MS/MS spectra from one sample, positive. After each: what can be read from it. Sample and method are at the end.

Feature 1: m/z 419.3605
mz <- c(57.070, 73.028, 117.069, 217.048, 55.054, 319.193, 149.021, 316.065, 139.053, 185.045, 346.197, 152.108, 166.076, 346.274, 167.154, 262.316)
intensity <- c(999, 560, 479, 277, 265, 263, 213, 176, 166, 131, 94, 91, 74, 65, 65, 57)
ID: C24H48N2NaO2+; most likely C24H48N2O2 as [M+Na]+. No structure assigned. Another ion of the same compound would help confirm this. Estimated probability 0.79. Elutes at 7.4 min.
Peak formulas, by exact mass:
- 55.054 C4H7+
- 57.070 C4H9+
- 73.028 C3H5O2+
- 117.069 C9H9+
- 167.154 C10H19N2+

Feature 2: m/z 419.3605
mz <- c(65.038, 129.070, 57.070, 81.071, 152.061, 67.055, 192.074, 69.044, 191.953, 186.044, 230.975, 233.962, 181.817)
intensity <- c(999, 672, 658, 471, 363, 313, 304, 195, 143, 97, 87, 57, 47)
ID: C24H48N2NaO2+; most likely C24H48N2O2 as [M+Na]+. No structure assigned. Another ion of the same compound would help confirm this. Estimated probability 0.79. Elutes at 7.4 min.
Peak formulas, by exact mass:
- 57.070 C4H9+
- 65.038 C5H5+
- 67.055 C5H7+
- 69.044 C3H5N2+
- 129.070 C10H9+

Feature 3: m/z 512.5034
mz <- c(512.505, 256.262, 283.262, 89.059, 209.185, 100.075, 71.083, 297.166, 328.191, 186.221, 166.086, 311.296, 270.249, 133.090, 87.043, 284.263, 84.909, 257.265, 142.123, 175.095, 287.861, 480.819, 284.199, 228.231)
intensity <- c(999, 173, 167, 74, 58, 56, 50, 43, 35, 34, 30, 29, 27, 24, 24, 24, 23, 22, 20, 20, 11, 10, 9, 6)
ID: Tentative composition C32H66NO3+. Estimated probability 0.86. Elutes at 7.4 min.
Peak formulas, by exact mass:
- 100.075 C5H10NO+
- 142.123 C8H16NO+
- 186.221 C12H28N+
- 256.262 C16H34NO+
- 283.262 C18H35O2+
- 311.296 C20H39O2+
- 512.505 C32H66NO3+ (precursor)

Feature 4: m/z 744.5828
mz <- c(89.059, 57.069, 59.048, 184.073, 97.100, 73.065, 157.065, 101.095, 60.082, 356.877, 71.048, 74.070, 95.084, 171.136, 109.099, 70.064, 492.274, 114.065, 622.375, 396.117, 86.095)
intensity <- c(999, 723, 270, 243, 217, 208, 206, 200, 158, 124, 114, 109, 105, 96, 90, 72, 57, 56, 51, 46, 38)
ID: Tentative composition C38H82NO12+. Estimated probability 0.53. Elutes at 7.4 min.
Structure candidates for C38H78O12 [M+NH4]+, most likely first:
- CCCCCCCCCCCCCCCCOCCOCCOCCOCCOCCOCCOCCOCCOCCOCCOCCO (17%)
- CCCCCCCCCCCCCCCOCCOCCOCCOCCOCCOCCOCCOCCOCCOCCOCCOC (3%)
- something else (80%)
Peak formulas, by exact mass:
- 57.069 C4H9+
- 59.048 C3H7O+
- 71.048 C4H7O+
- 73.065 C4H9O+
- 89.059 C4H9O2+
- 97.100 C7H13+
- 101.095 C6H13O+
- 157.065 C11H9O+
- 184.073 C9H12O4+•

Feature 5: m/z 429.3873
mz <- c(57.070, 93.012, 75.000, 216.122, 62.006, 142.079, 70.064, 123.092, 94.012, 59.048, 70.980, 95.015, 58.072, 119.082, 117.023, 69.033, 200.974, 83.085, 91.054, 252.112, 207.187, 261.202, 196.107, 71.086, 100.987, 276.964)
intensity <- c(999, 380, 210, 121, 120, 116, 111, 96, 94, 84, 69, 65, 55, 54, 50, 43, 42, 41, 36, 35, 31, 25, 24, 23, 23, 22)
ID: By mass alone: 123.092 C7H11N2+, 59.048 C3H7O+, 57.070 C4H9+. Ranked ion formulas (unconfirmed): C25H53N2OS+ (score 0.47, explains 59%). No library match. Elutes at 7.4 min.

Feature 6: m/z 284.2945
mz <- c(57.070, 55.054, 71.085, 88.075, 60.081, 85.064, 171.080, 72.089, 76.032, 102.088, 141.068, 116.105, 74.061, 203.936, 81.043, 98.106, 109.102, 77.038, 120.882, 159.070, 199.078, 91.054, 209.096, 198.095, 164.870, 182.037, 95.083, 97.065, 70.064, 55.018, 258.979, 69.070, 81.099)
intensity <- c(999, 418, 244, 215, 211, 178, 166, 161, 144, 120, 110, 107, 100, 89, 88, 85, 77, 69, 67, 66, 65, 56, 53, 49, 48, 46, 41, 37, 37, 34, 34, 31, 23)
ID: C18H38NO+; most likely C18H37NO as [M+H]+. No structure assigned. Estimated probability 0.79. Elutes at 7.5 min.
Peak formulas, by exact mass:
- 55.054 C4H7+
- 57.070 C4H9+
- 60.081 C3H10N+
- 71.085 C5H11+
- 74.061 C3H8NO+
- 85.064 C5H9O+ (loss of C13H29N)
- 88.075 C4H10NO+ (loss of C14H28)

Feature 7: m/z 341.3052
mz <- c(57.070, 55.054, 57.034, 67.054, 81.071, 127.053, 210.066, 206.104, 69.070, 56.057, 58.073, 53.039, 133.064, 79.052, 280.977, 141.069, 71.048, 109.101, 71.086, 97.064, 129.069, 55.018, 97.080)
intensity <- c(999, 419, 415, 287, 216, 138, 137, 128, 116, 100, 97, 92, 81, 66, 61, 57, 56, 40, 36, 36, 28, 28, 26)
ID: A weak lead: MG 18:0, C21H42O4, [M+H-H2O]+. Estimated probability 0.55. Elutes at 7.5 min.
Peak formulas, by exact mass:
- 53.039 C4H5+
- 55.054 C4H7+
- 57.034 C3H5O+
- 57.070 C4H9+
- 67.054 C5H7+
- 69.070 C5H9+
- 71.048 C4H7O+
- 81.071 C6H9+
- 109.101 C8H13+

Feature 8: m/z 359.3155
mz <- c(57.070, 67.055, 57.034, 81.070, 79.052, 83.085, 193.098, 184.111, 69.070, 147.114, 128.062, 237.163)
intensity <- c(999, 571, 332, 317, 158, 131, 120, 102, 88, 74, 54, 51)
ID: A weak lead: MG 18:0, C21H42O4, [M+H]+. Estimated probability 0.55. Elutes at 7.5 min.
Peak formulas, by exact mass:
- 57.034 C3H5O+
- 57.070 C4H9+
- 67.055 C5H7+
- 69.070 C5H9+
- 81.070 C6H9+
- 83.085 C6H11+

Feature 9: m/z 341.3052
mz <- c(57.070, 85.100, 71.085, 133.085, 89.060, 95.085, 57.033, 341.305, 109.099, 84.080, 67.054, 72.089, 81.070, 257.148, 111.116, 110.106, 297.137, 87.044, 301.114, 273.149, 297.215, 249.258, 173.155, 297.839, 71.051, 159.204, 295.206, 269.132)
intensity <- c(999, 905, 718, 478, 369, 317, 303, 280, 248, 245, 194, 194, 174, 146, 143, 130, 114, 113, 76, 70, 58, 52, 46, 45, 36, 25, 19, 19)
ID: By mass alone: 95.085 C7H11+, 89.060 C4H9O2+, 87.044 C4H7O2+, 84.080 C5H10N+, 81.070 C6H9+, 71.085 C5H11+, 67.054 C5H7+, 57.070 C4H9+, 57.033 C3H5O+. Commonly read as 89.060 (polyethylene glycol unit), 84.080 (lysine or pipecolate immonium), though other structures fit. No confident formula. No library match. Elutes at 7.5 min.

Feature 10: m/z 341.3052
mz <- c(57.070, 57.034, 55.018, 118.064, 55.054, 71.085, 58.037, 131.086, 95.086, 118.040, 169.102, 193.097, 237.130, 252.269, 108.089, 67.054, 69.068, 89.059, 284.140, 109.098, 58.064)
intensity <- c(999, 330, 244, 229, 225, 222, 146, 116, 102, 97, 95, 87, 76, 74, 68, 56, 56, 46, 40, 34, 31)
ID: A weak lead: MG 18:0, C21H42O4, [M+H-H2O]+. Estimated probability 0.53. Elutes at 7.5 min.
Peak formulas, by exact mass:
- 55.018 C3H3O+
- 55.054 C4H7+
- 57.034 C3H5O+
- 57.070 C4H9+
- 67.054 C5H7+
- 71.085 C5H11+
- 95.086 C7H11+
- 131.086 C10H11+

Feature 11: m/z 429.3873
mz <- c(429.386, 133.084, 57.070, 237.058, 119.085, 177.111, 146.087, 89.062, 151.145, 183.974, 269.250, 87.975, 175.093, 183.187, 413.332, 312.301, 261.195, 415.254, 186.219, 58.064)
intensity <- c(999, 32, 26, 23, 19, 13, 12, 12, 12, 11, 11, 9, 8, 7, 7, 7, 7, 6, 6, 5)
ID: By mass alone: 119.085 C9H11+, 58.064 C3H8N+, 57.070 C4H9+. No confident formula. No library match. Elutes at 7.5 min.

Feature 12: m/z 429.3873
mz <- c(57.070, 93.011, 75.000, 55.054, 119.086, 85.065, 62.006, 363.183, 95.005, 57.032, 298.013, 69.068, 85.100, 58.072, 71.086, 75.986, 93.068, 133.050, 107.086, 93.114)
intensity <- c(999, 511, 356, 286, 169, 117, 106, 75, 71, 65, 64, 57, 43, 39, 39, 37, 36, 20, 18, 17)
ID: Ranked ion formulas (unconfirmed): C25H53N2OS+ (score 0.73, explains 64%). The first would be C25H52N2OS as [M+H]+. Under C25H53N2OS+: main product ions: 119.086 C9H11+, 85.065 C5H9O+, 62.006 CH4NS+, 57.070 C4H9+, 55.054 C4H7+. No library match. Elutes at 7.5 min.

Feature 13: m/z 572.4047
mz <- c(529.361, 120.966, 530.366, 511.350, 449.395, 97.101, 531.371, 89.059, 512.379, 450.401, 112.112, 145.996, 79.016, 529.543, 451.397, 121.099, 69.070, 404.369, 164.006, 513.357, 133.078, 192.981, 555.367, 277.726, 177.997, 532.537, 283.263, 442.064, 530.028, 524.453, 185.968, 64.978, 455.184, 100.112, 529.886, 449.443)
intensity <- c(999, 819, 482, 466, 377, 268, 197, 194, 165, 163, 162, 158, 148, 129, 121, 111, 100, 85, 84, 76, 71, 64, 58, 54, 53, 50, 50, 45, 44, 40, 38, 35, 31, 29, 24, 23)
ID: C29H60NNaO6P+; most likely C29H60NO6P as [M+Na]+. No structure assigned. Estimated probability 0.75. Elutes at 7.5 min.
Peak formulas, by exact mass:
- 69.070 C5H9+
- 79.016 C3H4NaO+
- 97.101 C7H13+
- 112.112 C7H14N+
- 283.263 C18H35O2+
- 449.395 C27H54NaO3+ (loss of C2H6NO3P)
- 511.350 C27H53NaO5P+ (loss of C2H7NO)
- 529.361 C27H55NaO6P+ (loss of C2H5N)

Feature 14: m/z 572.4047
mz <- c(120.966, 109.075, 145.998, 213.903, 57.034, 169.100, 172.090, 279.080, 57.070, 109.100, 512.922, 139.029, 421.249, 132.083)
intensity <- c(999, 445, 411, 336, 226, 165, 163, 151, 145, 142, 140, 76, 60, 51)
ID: Ion formula C29H60NNaO6P+; adduct and structure open. This scan alone may not settle the call. Much of the strong signal is not assigned to this ion. Elutes at 7.5 min.

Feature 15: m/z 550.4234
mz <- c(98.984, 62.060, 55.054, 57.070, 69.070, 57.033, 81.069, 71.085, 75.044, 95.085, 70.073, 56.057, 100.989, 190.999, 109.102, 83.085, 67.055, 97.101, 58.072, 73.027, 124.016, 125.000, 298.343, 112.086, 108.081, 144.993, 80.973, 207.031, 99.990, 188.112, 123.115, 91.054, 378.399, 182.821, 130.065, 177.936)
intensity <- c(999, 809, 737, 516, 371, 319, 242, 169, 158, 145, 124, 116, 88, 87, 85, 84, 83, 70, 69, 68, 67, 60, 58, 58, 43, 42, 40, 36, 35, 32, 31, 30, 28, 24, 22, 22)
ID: A weak lead: LPE O-24:1, C29H60NO6P, [M+H]+. Estimated probability 0.52. Elutes at 7.5 min.
Peak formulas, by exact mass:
- 55.054 C4H7+
- 57.033 C3H5O+
- 57.070 C4H9+
- 62.060 C2H8NO+
- 67.055 C5H7+
- 69.070 C5H9+
- 71.085 C5H11+
- 75.044 C3H7O2+
- 81.069 C6H9+
- 83.085 C6H11+
- 95.085 C7H11+
- 97.101 C7H13+
- 98.984 H4O4P+
- 108.081 C7H10N+
- 109.102 C8H13+
- 124.016 C2H7NO3P+
- 125.000 C2H6O4P+

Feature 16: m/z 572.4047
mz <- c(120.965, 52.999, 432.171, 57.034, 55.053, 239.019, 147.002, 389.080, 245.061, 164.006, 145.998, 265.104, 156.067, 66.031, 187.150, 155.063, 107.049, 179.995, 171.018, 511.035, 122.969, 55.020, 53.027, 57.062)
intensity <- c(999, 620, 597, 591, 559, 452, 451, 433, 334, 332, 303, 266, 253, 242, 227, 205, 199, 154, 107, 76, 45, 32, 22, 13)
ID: Ion formula C29H60NNaO6P+; adduct and structure open. This scan alone may not settle the call. Elutes at 7.6 min.

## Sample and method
Species: Tunicata
Acquired on: 6545 Q-TOF LC/MS
Preparation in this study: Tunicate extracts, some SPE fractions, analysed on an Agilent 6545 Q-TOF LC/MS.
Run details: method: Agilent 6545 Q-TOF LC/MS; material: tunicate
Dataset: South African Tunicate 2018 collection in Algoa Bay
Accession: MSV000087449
